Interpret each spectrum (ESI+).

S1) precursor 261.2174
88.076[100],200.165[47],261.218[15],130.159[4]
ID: Tentative composition C13H29N2O3+. (p = 0.54). Retention 3.5 min.
Assigned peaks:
261.218 = precursor
200.165 = C11H22NO2+ (loss of C2H7NO)
130.159 = C8H20N+
88.076 = C4H10NO+

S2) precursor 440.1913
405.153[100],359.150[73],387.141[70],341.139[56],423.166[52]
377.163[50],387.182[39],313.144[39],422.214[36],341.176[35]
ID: Ion C21H30NO9+, likely [M+NH4]+ of C21H26O9; structure open. (p = 0.96). Retention 3.6 min.
Assigned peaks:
423.166 = C21H27O9+ (loss of NH3)
377.163 = C20H25O7+ (loss of CH5NO2)
359.150 = C20H23O6+ (loss of CH7NO3)
341.139 = C20H21O5+ (loss of CH9NO4)
313.144 = C19H21O4+

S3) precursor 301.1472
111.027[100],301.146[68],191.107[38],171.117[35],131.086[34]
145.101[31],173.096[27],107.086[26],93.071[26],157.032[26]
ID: Candidate ion formulas, none certain: C15H25O4S+ 0.89. Under C15H25O4S+: assigned ions: 191.107 C12H15O2+, 173.096 C12H13O+, 171.117 C13H15+, 157.032 C7H9O2S+, 145.101 C11H13+, 131.086 C10H11+, 111.027 C6H7S+, 107.086 C8H11+, 93.071 C7H9+. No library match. Retention 3.6 min.

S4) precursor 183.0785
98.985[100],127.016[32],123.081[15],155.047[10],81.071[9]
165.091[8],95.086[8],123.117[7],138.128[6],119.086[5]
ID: Tentative composition C6H16O4P+. This spectrum alone may not be enough to confirm it. (p = 0.75). Retention 3.7 min.
Assigned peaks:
155.047 = C4H12O4P+ (loss of C2H4)
127.016 = C2H8O4P+ (loss of C4H8)
98.985 = H4O4P+ (loss of C6H12)
81.071 = C6H9+
Possible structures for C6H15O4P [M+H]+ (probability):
Triethyl phosphate, CCOP(=O)(OCC)OCC, p=0.31
other, p=0.69

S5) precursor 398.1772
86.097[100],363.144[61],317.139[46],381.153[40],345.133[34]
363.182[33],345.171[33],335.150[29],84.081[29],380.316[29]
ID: Fragments with one fitting formula: 86.097 C5H12N+, 84.081 C5H10N+. Possible markers: 86.097 (leucine or isoleucine immonium), 84.081 (lysine or pipecolate immonium). No confident formula. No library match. Retention 3.7 min.

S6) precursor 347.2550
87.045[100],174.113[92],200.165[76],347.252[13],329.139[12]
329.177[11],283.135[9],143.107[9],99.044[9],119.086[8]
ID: Fragments with one fitting formula: 143.107 C8H15O2+, 119.086 C9H11+, 99.044 C5H7O2+, 87.045 C4H7O2+. Candidate ion formulas, none certain: C17H35N2O5+ 0.28. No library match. Retention 3.8 min.

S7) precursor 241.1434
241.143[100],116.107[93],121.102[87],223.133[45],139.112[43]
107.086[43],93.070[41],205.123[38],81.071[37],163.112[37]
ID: Losses from the precursor: H2O to 223.133, 2 H2O to 205.123. Fragments with one fitting formula: 121.102 C9H13+, 116.107 C6H14NO+, 107.086 C8H11+, 93.070 C7H9+, 81.071 C6H9+. No confident formula. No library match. Retention 3.8 min.

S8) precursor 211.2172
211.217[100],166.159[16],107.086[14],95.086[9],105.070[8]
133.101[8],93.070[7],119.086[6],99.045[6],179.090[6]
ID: Ion C13H27N2+, likely [M+H]+ of C13H26N2; structure open. Retention 3.8 min.

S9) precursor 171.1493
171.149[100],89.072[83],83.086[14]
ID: Ion C9H19N2O+, likely [M+H]+ of C9H18N2O; structure open. (p = 0.93). Retention 3.8 min.
Assigned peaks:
171.149 = precursor
89.072 = C3H9N2O+ (loss of C6H10)
83.086 = C6H11+ (loss of C3H8N2O)
Possible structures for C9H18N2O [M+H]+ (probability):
2-amino-N-cyclohexylpropanamide, CC(N)C(=O)NC1CCCCC1, p=0.07
2-(methylamino)-N-(1-methylcyclopentyl)acetamide, CNCC(=O)NC1(C)CCCC1, p=0.04
1-Cyclohexyl-3-ethylurea, CCNC(=O)NC1CCCCC1, p=0.04
other, p=0.85

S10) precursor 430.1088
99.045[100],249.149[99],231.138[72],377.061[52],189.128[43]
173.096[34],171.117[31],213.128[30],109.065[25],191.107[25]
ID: Fragments with one fitting formula: 171.117 C13H15+, 109.065 C7H9O+, 99.045 C5H7O2+. No confident formula. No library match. Retention 3.9 min.

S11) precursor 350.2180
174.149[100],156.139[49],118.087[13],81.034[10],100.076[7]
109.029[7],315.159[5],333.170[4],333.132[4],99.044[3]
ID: Candidate ion formulas, none certain: C16H32NO7+ 0.76. Under C16H32NO7+: main product ions: 174.149 C9H20NO2+, 156.139 C9H18NO+, 109.029 C6H5O2+, 81.034 C5H5O+. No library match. Retention 3.9 min.

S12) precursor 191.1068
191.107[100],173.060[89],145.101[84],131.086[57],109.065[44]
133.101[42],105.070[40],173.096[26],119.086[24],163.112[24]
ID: Ion formula C12H15O2+; adduct and structure open. (p = 1.00). Retention 3.9 min.
Assigned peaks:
191.107 = precursor
173.096 = C12H13O+ (loss of H2O)
163.112 = C11H15O+ (loss of CO)
145.101 = C11H13+ (loss of CH2O2)
133.101 = C10H13+ (loss of C2H2O2)
131.086 = C10H11+ (loss of C2H4O2)
119.086 = C9H11+ (loss of C3H4O2)
109.065 = C7H9O+ (loss of C5H6O)
105.070 = C8H9+ (loss of C4H6O2)

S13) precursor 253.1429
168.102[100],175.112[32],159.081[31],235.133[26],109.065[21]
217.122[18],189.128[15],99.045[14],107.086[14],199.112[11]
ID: Ion formula C14H21O4+; adduct and structure open. (p = 1.00). Retention 3.9 min.
Assigned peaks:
235.133 = C14H19O3+ (loss of H2O)
217.122 = C14H17O2+ (loss of 2 H2O)
199.112 = C14H15O+ (loss of 3 H2O)
189.128 = C13H17O+ (loss of CH2O2 + H2O)
175.112 = C12H15O+ (loss of C2H6O3)
159.081 = C11H11O+ (loss of C3H10O3)
109.065 = C7H9O+
107.086 = C8H11+
99.045 = C5H7O2+

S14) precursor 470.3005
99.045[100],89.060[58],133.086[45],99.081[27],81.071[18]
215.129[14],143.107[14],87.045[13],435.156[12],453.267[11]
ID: Fragments with one fitting formula: 99.081 C6H11O+, 99.045 C5H7O2+, 89.060 C4H9O2+, 87.045 C4H7O2+, 81.071 C6H9+. Possible markers: 89.060 (polyethylene glycol unit). No confident formula. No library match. Retention 4.0 min.

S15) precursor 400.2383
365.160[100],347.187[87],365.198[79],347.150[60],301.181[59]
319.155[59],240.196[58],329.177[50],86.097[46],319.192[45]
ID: Fragments with one fitting formula: 86.097 C5H12N+. Possible markers: 86.097 (leucine or isoleucine immonium). No confident formula. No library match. Retention 4.0 min.

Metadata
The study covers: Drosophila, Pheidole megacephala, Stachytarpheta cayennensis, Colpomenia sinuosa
MS platform: Q Exactive
Extract: methanol (100%)
Latitude and longitude as deposited: 21.64 N, 158.07 W
Method: C18 reverse phase, positive mode, Q Exactive
Material: seawater dissolved organic matter
Title: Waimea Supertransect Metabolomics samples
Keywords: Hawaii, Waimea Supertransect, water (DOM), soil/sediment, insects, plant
